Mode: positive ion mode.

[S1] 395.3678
{81.0694, 22.89} = C6H9+
{85.1001, 13.55}
{89.0588, 13.44}
{95.0862, 13.40} = C7H11+
{105.0706, 10.72} = C8H9+
{131.0846, 13.18} = C10H11+
{133.1011, 16.30} = C10H13+
{145.1007, 29.22} = C11H13+
{147.1173, 25.27} = C11H15+
{159.1177, 27.42} = C12H15+
{173.1343, 12.57}
{195.1232, 28.30}
{255.2123, 11.05}
{395.3692, 100.00} = precursor
Annotation: Tentative composition C29H47+. Estimated probability 0.81. It comes off at 386 s.

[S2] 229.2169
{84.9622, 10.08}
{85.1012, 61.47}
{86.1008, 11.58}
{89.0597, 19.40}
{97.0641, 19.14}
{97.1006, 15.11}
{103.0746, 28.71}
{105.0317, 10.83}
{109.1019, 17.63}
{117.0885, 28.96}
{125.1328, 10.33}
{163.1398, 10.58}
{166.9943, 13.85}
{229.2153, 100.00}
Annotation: Ion formula C14H29O2+; adduct and structure open. It comes off at 384 s.

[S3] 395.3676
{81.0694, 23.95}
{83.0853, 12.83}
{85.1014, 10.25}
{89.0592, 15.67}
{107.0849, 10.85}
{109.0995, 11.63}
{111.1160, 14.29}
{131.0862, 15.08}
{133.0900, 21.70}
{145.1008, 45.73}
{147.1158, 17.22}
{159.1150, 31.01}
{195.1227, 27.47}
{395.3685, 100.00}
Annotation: Ion formula C29H47+; adduct and structure open. It comes off at 388 s.

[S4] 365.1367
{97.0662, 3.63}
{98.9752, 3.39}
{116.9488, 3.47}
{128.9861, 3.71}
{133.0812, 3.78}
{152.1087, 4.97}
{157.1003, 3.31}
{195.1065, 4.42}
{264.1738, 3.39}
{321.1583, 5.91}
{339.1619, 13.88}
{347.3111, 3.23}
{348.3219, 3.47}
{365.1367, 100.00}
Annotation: Ion formula C20H22NaO5+; adduct and structure open. Another ion of the same compound would help confirm this. It comes off at 386 s.

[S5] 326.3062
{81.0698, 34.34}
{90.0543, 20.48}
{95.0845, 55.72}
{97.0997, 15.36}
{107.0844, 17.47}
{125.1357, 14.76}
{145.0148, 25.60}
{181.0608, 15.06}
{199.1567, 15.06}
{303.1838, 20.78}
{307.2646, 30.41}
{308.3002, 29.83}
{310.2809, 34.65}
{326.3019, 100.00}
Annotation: Ion formula C20H40NO2+; adduct and structure open. It comes off at 384 s.

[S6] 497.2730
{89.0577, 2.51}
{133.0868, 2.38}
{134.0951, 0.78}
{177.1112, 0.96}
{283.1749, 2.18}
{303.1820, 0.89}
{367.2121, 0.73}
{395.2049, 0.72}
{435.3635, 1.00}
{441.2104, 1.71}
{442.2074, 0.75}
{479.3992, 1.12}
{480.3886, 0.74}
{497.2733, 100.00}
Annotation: Ion formula C24H42NaO9+; adduct and structure open. Another ion of the same compound would help confirm this. It comes off at 384 s.

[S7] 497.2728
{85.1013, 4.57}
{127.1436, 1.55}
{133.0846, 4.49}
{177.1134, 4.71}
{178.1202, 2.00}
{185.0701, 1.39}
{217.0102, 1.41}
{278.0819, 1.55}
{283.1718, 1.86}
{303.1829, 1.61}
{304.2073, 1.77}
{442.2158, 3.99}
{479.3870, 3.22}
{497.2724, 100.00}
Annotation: Ion formula C24H42NaO9+; adduct and structure open. Another ion of the same compound would help confirm this. It comes off at 385 s.

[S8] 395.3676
{81.0682, 22.61}
{85.1003, 12.16} = C6H13+
{89.0585, 12.89}
{107.0842, 13.20}
{109.1001, 10.05}
{131.0859, 10.86} = C10H11+
{133.1005, 16.31} = C10H13+
{145.1009, 36.94} = C11H13+
{147.1169, 13.83} = C11H15+
{157.1014, 9.32} = C12H13+
{159.1161, 30.86} = C12H15+
{195.1245, 17.58}
{241.2004, 7.90}
{395.3676, 100.00} = precursor
Annotation: Tentative composition C29H47+. This scan alone may not settle the call. Estimated probability 0.89. It comes off at 387 s.
Possible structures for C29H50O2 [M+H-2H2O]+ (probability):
Ikshusterol, CCC(CCC(C)C1CCC2C3C(O)C=C4CC(O)CCC4(C)C3CCC12C)C(C)C 0.18
Stigmast-4-ene-3,6-diol, CCC(CCC(C)C1CCC2C3CC(O)C4=CC(O)CCC4(C)C3CCC12C)C(C)C 0.04
not listed 0.78

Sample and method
Source: Homo sapiens
Mass spectrometer: maXis
Clinical group: vaginal birth
Extract: 90% EtOH
Material: stool
Treatment: antibiotic use within <1 month
Data set: CMI - UVA Fecal Metabolomics Longitudinal Dataset
Tags: CMI, GNPS, Fecal, Metabolomics
